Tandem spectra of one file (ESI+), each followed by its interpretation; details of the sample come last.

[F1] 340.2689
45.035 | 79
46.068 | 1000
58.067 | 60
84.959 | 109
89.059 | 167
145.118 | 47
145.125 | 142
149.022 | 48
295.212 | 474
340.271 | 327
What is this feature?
Mass differences fit C2H7N to 295.212. Low-mass fragments fit 89.059 C4H9O2+, 45.035 C2H5O+. Possible markers: 89.059 (polyethylene glycol unit). RT = 233 s

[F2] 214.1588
95.086 | 74 "C7H11+"
128.062 | 81
129.070 | 139 "C10H9+ loss of C5H11N"
131.076 | 174
142.066 | 166 "C10H8N+ loss of C5H12"
143.077 | 106
144.082 | 323
145.088 | 127
156.079 | 284 "C11H10N+ loss of C4H10"
157.090 | 215
158.096 | 611 "C11H12N+ loss of C4H8"
167.080 | 109
168.084 | 98
169.091 | 104
170.096 | 383 "C12H12N+ loss of C3H8"
171.103 | 526
172.111 | 216 "C12H14N+ loss of C3H6"
182.096 | 176
184.111 | 422 "C13H14N+ loss of C2H6"
198.128 | 648 "C14H16N+ loss of CH4"
199.129 | 238
214.158 | 1000 "C15H20N+ precursor"
What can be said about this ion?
The ion is C15H20N+. A better scan would help confirm this. RT = 234 s

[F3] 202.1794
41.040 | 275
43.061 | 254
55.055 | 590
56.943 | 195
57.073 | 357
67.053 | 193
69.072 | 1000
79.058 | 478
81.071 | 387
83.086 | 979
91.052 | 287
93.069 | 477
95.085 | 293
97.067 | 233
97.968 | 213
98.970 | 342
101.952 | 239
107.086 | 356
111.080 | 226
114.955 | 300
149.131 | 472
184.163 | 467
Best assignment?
Low-mass fragments fit 83.086 C6H11+, 55.055 C4H7+. RT = 240 s

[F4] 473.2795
130.066 | 249 "C9H8N+"
132.085 | 81
159.090 | 53 "C10H11N2+"
162.090 | 72 "C10H12NO+"
185.073 | 239
185.093 | 115 "C8H13N2O3+"
187.109 | 58 "C8H15N2O3+"
195.035 | 79
213.126 | 82 "C15H17O+"
227.136 | 64
251.173 | 67 "C14H23N2O2+"
269.193 | 81
291.164 | 120
311.096 | 74
324.194 | 228 "C21H26NO2+"
378.207 | 82 "C24H28NO3+ loss of C6H9N"
381.196 | 82
437.257 | 633 "C30H33N2O+ loss of 2 H2O"
437.281 | 235
455.126 | 60
455.272 | 1000 "C30H35N2O2+ loss of H2O"
473.282 | 842 "C30H37N2O3+ precursor"
Identity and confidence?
Ion formula probably C30H37N2O3+. RT = 242 s.
Candidates for C30H36N2O3 [M+H]+, with the chance of each: cortistatin A, CN(C)C1CC23CCC4(O2)C(=CCC2(C)C(c5ccc6ccncc6c5)CCC42)C=C3C(O)C1O, p=29%; CC(=O)C1(O)C(C)CC2C3C=C(C)C4=Cc5c(cnn5-c5ccccc5)CC4(C)C3C(O)CC21C, p=16%; something else, p=55%

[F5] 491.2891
107.083 | 129
118.066 | 94 "C8H8N+"
130.065 | 573 "C9H8N+"
132.083 | 186
174.090 | 164 "C11H12NO+"
185.072 | 456 "C11H9N2O+"
235.101 | 95
251.131 | 177
251.183 | 177
263.183 | 101
266.154 | 81 "C18H20NO+"
269.189 | 204 "C19H25O+"
306.182 | 130
308.202 | 164 "C21H26NO+"
324.187 | 179
324.203 | 145
342.206 | 126 "C21H28NO3+"
437.259 | 1000 "C30H33N2O+ loss of 3 H2O"
455.275 | 967
473.277 | 662 "C30H37N2O3+ loss of H2O"
473.300 | 122
491.285 | 716 "C30H39N2O4+ precursor"
Annotation?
Ion C30H39N2O4+, likely [M+H]+ of C30H38N2O4; structure open. RT = 242 s

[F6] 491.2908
118.066 | 65 "C8H8N+"
130.065 | 511 "C9H8N+"
132.081 | 108 "C9H10N+"
133.102 | 61 "C10H13+"
145.102 | 78 "C11H13+"
174.089 | 81
185.071 | 373 "C11H9N2O+"
202.123 | 85 "C13H16NO+"
242.154 | 79 "C16H20NO+"
269.189 | 70 "C19H25O+"
306.187 | 91 "C21H24NO+"
308.196 | 68
324.199 | 124 "C21H26NO2+"
326.209 | 114 "C21H28NO2+"
341.178 | 101
359.211 | 97 "C24H27N2O+"
375.251 | 85 "C23H35O4+"
427.284 | 65
437.260 | 881 "C30H33N2O+ loss of 3 H2O"
455.267 | 1000 "C30H35N2O2+ loss of 2 H2O"
473.280 | 732 "C30H37N2O3+ loss of H2O"
491.291 | 533 "C30H39N2O4+ precursor"
What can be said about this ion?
Ion C30H39N2O4+, likely [M+H]+ of C30H38N2O4; structure open. RT = 244 s

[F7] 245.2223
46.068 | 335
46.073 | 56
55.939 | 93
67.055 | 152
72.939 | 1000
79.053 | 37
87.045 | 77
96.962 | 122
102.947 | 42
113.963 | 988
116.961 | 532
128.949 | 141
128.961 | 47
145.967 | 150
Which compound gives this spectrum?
Low-mass fragments fit 87.045 C4H7O2+, 67.055 C5H7+. RT = 244 s

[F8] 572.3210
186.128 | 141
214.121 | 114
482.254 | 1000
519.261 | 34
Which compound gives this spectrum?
Ranked ion formulas (unconfirmed): C32H46NO8+ (94% of fragment height). RT = 245 s

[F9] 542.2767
157.101 | 175 "C12H13+"
181.101 | 163 "C14H13+"
183.117 | 172 "C14H15+"
193.114 | 159
199.109 | 269
211.103 | 176
211.114 | 166 "C15H15O+"
227.105 | 134 "C15H15O2+"
229.122 | 743 "C15H17O2+"
243.101 | 288 "C15H15O3+"
245.117 | 388 "C15H17O3+"
265.117 | 124
279.129 | 319
299.128 | 330 "C18H19O4+"
313.108 | 180 "C18H17O5+"
325.203 | 172
425.201 | 236
443.213 | 322
471.214 | 456 "C30H31O5+ loss of H9NO3"
489.221 | 281
507.234 | 1000 "C30H35O7+ loss of H2O + NH3"
542.281 | 237
Identity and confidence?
Ion formula probably C30H40NO8+. RT = 246 s

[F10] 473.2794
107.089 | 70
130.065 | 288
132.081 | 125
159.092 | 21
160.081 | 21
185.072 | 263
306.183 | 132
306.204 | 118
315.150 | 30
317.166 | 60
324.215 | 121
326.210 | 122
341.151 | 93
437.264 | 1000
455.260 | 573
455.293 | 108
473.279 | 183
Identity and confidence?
The ion is C30H37N2O3+. Another ion of the same compound would help confirm this. RT = 246 s

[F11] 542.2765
183.115 | 161 "C14H15+"
193.101 | 313 "C15H13+"
197.097 | 214 "C14H13O+"
199.113 | 262 "C14H15O+"
203.065 | 141
211.112 | 317 "C15H15O+"
215.108 | 262 "C14H15O2+"
229.123 | 1000 "C15H17O2+"
243.102 | 847 "C15H15O3+"
243.118 | 124 "C19H15+"
261.119 | 471
279.127 | 232
299.126 | 412 "C18H19O4+"
425.218 | 219 "C22H33O8+"
443.215 | 139
461.241 | 171
471.210 | 345
471.228 | 302
489.226 | 483 "C30H33O6+ loss of 2 H2O + NH3"
507.241 | 253 "C30H35O7+ loss of H2O + NH3"
507.260 | 179
542.272 | 509 "C30H40NO8+ precursor"
Which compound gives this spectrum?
The ion is C30H40NO8+. A better scan would help confirm this. RT = 250 s

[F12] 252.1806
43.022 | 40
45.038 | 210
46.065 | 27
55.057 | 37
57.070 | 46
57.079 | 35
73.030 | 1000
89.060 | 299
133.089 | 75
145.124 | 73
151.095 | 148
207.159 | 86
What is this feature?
The ion is C11H26NO5+. Another ion of the same compound would help confirm this. Much of the strong signal is not assigned to this ion. RT = 253 s

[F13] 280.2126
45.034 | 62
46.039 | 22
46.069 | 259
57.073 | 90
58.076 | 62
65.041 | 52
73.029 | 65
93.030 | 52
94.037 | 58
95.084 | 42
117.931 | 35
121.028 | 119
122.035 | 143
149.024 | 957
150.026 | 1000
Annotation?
Low-mass fragments fit 73.029 C3H5O2+, 45.034 C2H5O+. RT = 253 s

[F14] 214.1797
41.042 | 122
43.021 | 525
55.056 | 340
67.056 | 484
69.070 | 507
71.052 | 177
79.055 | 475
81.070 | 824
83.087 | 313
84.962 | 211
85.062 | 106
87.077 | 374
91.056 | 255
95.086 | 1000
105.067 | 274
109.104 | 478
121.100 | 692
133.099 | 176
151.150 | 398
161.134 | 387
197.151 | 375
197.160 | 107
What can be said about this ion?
The ion is C12H24NO2+. A better scan would help confirm this. RT = 256 s

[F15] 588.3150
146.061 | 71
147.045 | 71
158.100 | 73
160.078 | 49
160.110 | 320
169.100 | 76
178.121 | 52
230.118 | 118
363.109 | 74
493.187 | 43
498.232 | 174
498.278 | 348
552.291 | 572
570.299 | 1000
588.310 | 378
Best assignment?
Mass differences fit H2O to 570.299, 2 H2O to 552.291. RT = 260 s

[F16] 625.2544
121.064 | 41 "C8H9O+"
201.052 | 53 "C7H9N2O5+"
233.066 | 115 "C9H13O7+"
265.107 | 41 "C14H17O5+"
293.072 | 118
297.116 | 43
307.090 | 33
307.102 | 164
323.096 | 67
325.108 | 1000 "C19H17O5+"
351.087 | 841 "C20H15O6+"
462.196 | 376
488.167 | 124 "C28H26NO7+"
625.257 | 907 "C36H37N2O8+ precursor"
Annotation?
[M+H]+ of C36H36N2O8; probably Grossamide or its isomer, COc1cc(C2Oc3c(OC)cc(C=CC(=O)NCCc4ccc(O)cc4)cc3C2C(=O)NCCc2ccc(O)cc2)ccc1O or a near isomer. RT = 260 s.
Candidates for C36H36N2O8 [M+H]+, with the chance of each: Grossamide or its isomer, COc1cc(C2Oc3c(OC)cc(C=CC(=O)NCCc4ccc(O)cc4)cc3C2C(=O)NCCc2ccc(O)cc2)ccc1O, p=26%; COc1cc(O)cc(C2Oc3c(OC)cc(C=CC(=O)NCCc4ccc(O)cc4)cc3C2C(=O)NCCc2ccc(O)cc2)c1, p=3%; something else, p=71%

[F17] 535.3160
93.072 | 78
111.079 | 85 "C7H11O+"
119.085 | 88 "C9H11+"
130.063 | 46
133.105 | 70
147.063 | 134
185.073 | 82 "C11H9N2O+"
199.149 | 57 "C15H19+"
257.133 | 193 "C20H17+"
263.118 | 65 "C17H15N2O+"
281.038 | 168
281.053 | 489 "C15H9N2O4+"
323.126 | 108 "C20H19O4+"
326.973 | 200
355.130 | 189 "C19H19N2O5+"
481.293 | 595 "C30H41O5+ loss of C2H2N2"
499.291 | 270 "C32H39N2O3+ loss of 2 H2O"
499.311 | 45
517.275 | 137
517.299 | 389
517.334 | 183
535.312 | 1000 "C32H43N2O5+ precursor"
What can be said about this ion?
Ion formula probably C32H43N2O5+. A better scan would help confirm this. RT = 263 s

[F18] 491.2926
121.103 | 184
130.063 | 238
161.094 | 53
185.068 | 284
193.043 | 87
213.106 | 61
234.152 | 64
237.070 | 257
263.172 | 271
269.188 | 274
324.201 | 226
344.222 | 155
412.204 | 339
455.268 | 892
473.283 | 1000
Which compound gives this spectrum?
Mass differences fit H2O to 473.283, 2 H2O to 455.268. Low-mass fragments fit 121.103 C9H13+. Ranked ion formulas (unconfirmed): C27H43N2O4S+ (97% of fragment height). RT = 264 s

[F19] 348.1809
46.072 | 24
57.035 | 40
79.056 | 117
80.054 | 63
81.070 | 63 "C6H9+"
95.092 | 51
105.067 | 27
107.051 | 1000
109.105 | 37
120.080 | 77
133.063 | 304 "C9H9O+"
137.059 | 41 "C8H9O2+"
145.060 | 42
147.116 | 85 "C11H15+"
163.075 | 740 "C10H11O2+"
176.990 | 47
181.089 | 497
207.098 | 51
259.119 | 28
277.150 | 88
294.244 | 136
316.068 | 62
What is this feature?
The ion is C19H26NO5+. A better scan would help confirm this. RT = 270 s

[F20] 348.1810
57.038 | 29
79.060 | 85
105.074 | 85
107.049 | 1000 "C7H7O+"
119.081 | 28
133.064 | 309 "C9H9O+"
145.063 | 169
163.075 | 619 "C10H11O2+"
181.085 | 541 "C10H13O3+"
Annotation?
[M+NH4]+ of C19H22O5; best candidate, uncertain: OCC(O)COc1ccc(Cc2ccc(OCC3CO3)cc2)cc1. Class: Benzene and substituted derivatives. RT = 274 s.
Candidates for C19H22O5 [M+NH4]+, with the chance of each: OCC(O)COc1ccc(Cc2ccc(OCC3CO3)cc2)cc1, p=61%; something else, p=39%

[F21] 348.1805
79.053 | 31
80.051 | 35
91.054 | 33
105.068 | 164
107.048 | 1000 "C7H7O+"
117.067 | 28
133.065 | 302 "C9H9O+"
145.068 | 47
163.074 | 476 "C10H11O2+"
181.086 | 304 "C10H13O3+"
285.078 | 44
Identity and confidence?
[M+NH4]+ of C19H22O5; best candidate, uncertain: OCC(O)COc1ccc(Cc2ccc(OCC3CO3)cc2)cc1. Class: Benzene and substituted derivatives. RT = 275 s.
Candidates for C19H22O5 [M+NH4]+, with the chance of each: OCC(O)COc1ccc(Cc2ccc(OCC3CO3)cc2)cc1, p=61%; something else, p=39%

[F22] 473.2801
130.068 | 261
132.082 | 74 "C9H10N+"
145.102 | 71 "C11H13+"
157.096 | 88 "C7H13N2O2+"
159.092 | 251 "C10H11N2+"
183.069 | 96
185.070 | 254 "C11H9N2O+"
185.099 | 81
241.159 | 55 "C17H21O+"
251.171 | 56
251.186 | 56
269.192 | 635 "C19H25O+"
279.171 | 79
291.161 | 150
308.198 | 246 "C21H26NO+"
324.197 | 422 "C21H26NO2+"
427.275 | 73 "C29H35N2O+ loss of CH2O2"
435.242 | 74
437.252 | 136
437.270 | 209
455.261 | 1000
473.277 | 434 "C30H37N2O3+ precursor"
Which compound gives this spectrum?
The ion is C30H37N2O3+. Another ion of the same compound would help confirm this. RT = 280 s

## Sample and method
Source given for the study: unidentified soil organisms
MS platform: TripleTOF 5600
Study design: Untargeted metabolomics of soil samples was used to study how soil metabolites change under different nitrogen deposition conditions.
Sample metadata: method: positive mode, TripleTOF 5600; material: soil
Data set: Nitrogen deposition soil samples
Keywords: untargeted soil metabolomics
